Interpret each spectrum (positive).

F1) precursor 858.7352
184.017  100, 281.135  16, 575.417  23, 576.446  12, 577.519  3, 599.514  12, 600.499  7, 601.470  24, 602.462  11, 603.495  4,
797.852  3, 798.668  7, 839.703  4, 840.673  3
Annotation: Probably PC O-42:1, C50H100NO7P, as [M+H]+. This scan alone may not settle the call. Estimated probability 0.78. Observed at 1550 s.
Annotated peaks: m/z 184.017 C7H7NO3P+

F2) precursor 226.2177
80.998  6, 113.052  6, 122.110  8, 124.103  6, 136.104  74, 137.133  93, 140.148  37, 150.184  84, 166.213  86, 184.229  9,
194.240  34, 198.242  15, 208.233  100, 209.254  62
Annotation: Tentative composition C14H28NO+. This scan alone may not settle the call. Much of the strong signal is not assigned to this ion. Observed at 1550 s.

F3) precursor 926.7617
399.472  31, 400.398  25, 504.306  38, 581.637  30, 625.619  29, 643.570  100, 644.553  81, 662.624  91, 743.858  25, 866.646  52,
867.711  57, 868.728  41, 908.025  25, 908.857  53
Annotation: Tentative composition C54H105NO8P+. Another ion of the same compound would help confirm this. Observed at 1555 s.

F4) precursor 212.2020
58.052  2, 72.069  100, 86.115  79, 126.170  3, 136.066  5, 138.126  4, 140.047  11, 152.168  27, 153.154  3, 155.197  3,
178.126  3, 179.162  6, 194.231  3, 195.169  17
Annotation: Tentative composition C13H26NO+. This scan alone may not settle the call. Much of the strong signal is not assigned to this ion. Observed at 1557 s.

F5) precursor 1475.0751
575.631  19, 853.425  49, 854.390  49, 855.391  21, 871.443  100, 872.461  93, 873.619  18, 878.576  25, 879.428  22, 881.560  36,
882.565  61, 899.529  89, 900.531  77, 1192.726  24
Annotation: Tentative composition C81H154NO17P2+. This scan alone may not settle the call. Much of the strong signal is not assigned to this ion. Observed at 1557 s.

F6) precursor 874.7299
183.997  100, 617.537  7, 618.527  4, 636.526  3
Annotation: Composition C50H101NO8P+; not identified further. This scan alone may not settle the call. Much of the strong signal is not assigned to this ion. Observed at 1558 s.

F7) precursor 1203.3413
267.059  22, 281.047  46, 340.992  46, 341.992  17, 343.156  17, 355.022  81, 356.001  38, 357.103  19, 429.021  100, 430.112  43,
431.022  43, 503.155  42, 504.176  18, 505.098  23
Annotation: Likely siloxane background ion. This scan alone may not settle the call. Estimated probability 0.93. Observed at 1562 s.

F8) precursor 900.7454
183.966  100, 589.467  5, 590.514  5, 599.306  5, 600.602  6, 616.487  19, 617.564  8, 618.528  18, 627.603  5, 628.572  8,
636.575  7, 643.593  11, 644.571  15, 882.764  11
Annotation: Probably PC 44:1, C52H102NO8P, as [M+H]+. This scan alone may not settle the call. Estimated probability 0.84. Observed at 1570 s.
Annotated peaks: m/z 636.575 C36H79NO5P+ | m/z 618.528 C35H73NO5P+ | m/z 183.966 C2H3NO7P+

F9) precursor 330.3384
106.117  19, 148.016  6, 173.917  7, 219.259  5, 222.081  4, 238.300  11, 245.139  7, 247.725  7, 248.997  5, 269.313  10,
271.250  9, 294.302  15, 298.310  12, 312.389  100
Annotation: Tentative composition C20H44NO2+. Much of the strong signal is not assigned to this ion. Observed at 1572 s.

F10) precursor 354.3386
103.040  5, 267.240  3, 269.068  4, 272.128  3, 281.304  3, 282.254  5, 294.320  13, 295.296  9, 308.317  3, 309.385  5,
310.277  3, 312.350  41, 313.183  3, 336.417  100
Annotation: Tentative composition C22H44NO2+. Much of the strong signal is not assigned to this ion. Observed at 1574 s.

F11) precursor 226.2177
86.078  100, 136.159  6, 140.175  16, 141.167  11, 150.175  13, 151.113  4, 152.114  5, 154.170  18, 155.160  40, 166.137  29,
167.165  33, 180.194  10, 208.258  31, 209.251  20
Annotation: Tentative composition C14H28NO+. This scan alone may not settle the call. Much of the strong signal is not assigned to this ion. Observed at 1578 s.

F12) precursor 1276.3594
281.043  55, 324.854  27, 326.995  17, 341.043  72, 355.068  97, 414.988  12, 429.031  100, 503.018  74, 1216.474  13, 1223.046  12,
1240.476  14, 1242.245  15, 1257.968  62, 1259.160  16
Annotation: Likely siloxane background ion. This scan alone may not settle the call. Estimated probability 0.93. Observed at 1582 s.

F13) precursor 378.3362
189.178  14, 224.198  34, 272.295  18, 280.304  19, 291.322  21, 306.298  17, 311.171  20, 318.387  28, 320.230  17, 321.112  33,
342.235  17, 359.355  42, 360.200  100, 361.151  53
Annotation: Tentative composition C22H45NNaO2+. Another ion of the same compound would help confirm this. Much of the strong signal is not assigned to this ion. Observed at 1590 s.

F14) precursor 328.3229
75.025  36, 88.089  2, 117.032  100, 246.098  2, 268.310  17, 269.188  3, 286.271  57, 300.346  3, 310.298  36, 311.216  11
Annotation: Tentative composition C20H42NO2+. Much of the strong signal is not assigned to this ion. Observed at 1592 s.

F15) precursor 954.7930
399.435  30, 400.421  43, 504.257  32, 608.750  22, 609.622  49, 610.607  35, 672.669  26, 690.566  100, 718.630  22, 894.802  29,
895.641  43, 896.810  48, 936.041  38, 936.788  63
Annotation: Tentative composition C56H109NO8P+. Another ion of the same compound would help confirm this. Observed at 1594 s.

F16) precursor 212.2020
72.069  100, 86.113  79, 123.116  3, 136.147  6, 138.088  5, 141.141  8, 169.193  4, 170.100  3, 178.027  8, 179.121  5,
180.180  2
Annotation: Tentative composition C13H26NO+. This scan alone may not settle the call. Much of the strong signal is not assigned to this ion. Observed at 1594 s.

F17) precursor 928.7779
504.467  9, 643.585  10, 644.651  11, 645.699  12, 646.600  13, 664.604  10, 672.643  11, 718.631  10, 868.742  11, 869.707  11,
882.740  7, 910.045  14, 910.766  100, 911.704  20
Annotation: Mass differences fit H2O to 910.766, C3H9N to 869.707. Formula: undetermined. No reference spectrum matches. Observed at 1598 s.

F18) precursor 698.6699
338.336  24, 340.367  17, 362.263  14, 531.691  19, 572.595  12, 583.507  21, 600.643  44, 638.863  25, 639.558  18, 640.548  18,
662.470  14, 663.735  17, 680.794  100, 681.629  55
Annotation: Tentative composition C43H88NO5+. Observed at 1601 s.

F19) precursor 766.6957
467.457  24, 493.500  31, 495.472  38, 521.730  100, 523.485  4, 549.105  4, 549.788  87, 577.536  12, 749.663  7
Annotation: Tentative composition C47H92NO6+. Much of the strong signal is not assigned to this ion. Observed at 1605 s.

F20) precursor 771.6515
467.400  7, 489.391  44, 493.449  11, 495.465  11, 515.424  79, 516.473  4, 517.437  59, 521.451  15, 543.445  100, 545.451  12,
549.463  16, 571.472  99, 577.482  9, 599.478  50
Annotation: Composition C47H88NaO6+; not identified further. Another ion of the same compound would help confirm this. Observed at 1607 s.

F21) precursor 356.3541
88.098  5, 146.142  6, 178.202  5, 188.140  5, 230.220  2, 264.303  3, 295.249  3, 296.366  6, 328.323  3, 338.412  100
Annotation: Composition C22H46NO2+; not identified further. Much of the strong signal is not assigned to this ion. Observed at 1613 s.

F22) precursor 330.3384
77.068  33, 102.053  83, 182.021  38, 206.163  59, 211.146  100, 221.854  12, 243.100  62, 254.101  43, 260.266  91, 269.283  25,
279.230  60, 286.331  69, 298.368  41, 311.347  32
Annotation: Tentative composition C20H44NO2+. This scan alone may not settle the call. Much of the strong signal is not assigned to this ion. Observed at 1618 s.

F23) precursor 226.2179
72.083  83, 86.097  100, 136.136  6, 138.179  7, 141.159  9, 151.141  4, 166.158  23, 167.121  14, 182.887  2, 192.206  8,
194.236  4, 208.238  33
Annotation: Tentative composition C14H28NO+. Much of the strong signal is not assigned to this ion. Observed at 1618 s.

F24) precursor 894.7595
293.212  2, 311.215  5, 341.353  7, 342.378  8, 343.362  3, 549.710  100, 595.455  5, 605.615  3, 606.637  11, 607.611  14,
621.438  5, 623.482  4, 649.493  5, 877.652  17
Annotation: Tentative composition C57H100NO6+. Observed at 1620 s.

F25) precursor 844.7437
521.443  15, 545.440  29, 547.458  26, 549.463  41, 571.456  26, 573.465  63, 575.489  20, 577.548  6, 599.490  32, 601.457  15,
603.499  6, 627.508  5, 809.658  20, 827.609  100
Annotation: Tentative composition C53H98NO6+. Much of the strong signal is not assigned to this ion. Observed at 1621 s.

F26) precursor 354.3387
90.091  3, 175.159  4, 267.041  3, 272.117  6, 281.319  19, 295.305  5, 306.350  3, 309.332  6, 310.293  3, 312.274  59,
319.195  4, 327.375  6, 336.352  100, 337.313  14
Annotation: Tentative composition C22H44NO2+. Much of the strong signal is not assigned to this ion. Observed at 1621 s.

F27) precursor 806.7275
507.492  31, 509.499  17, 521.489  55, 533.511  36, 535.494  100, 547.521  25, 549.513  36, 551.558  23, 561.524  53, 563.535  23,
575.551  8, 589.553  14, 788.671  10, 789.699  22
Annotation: Tentative composition C50H96NO6+. Observed at 1628 s.

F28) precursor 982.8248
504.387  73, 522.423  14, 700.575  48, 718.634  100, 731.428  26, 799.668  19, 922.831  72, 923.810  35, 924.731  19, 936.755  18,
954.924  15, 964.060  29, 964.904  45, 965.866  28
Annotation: Composition C58H113NO8P+; not identified further. Another ion of the same compound would help confirm this. Observed at 1629 s.

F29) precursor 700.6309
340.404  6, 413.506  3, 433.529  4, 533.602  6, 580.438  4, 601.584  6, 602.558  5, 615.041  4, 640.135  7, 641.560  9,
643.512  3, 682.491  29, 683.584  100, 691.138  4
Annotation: Tentative composition C42H86NO4S+. This scan alone may not settle the call. Observed at 1632 s.

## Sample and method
Species: Homo sapiens
Acquired on: LTQ Orbitrap Velos
Study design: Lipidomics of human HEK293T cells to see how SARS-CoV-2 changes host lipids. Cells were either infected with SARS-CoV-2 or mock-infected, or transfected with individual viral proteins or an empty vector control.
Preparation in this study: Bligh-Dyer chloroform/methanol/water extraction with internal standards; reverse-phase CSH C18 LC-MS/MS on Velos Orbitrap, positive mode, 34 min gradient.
Sample: treatment: viral protein NSP1 plasmid; material: cells; strain: HEK293T; time: 48 h
Data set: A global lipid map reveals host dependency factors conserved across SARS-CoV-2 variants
